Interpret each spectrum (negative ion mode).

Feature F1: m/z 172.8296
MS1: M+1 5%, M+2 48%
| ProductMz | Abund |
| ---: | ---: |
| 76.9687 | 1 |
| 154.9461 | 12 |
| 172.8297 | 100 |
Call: Likely inorganic or metal-containing ion. Retention 598 s.

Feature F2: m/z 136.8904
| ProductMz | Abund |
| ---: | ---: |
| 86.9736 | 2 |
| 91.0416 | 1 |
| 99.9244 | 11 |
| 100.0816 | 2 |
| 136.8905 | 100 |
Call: Likely inorganic or metal-containing ion. Retention 601 s.

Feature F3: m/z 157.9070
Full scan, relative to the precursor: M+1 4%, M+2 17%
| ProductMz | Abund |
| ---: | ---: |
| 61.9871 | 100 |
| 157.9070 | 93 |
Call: Likely inorganic or metal-containing ion. Retention 613 s.

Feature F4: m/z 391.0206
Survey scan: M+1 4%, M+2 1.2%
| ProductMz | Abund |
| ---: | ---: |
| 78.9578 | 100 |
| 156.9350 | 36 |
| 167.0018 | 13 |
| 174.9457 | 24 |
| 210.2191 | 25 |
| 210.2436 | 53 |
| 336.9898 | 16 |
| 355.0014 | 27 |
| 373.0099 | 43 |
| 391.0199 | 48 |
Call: Neutral losses: 2 H2O to 355.0014, 3 H2O to 336.9898. Retention 731 s.

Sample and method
Sample origin: Homo sapiens
Mass spectrometer: Thermo Q Exactive HF hybrid Orbitrap
Treatment: DON (6-diazo-5-oxo-L-norleucine)
Material: cultured PDAC cells
Sample metadata: chromatography: HILIC; WatersTM CSH-C18 (2.1 x100 mm, 1.7 μm)
Dataset: Targeting Pancreatic Cancer Metabolic Dependencies through Glutamine Antagonism (Lipidomics-human)
Repository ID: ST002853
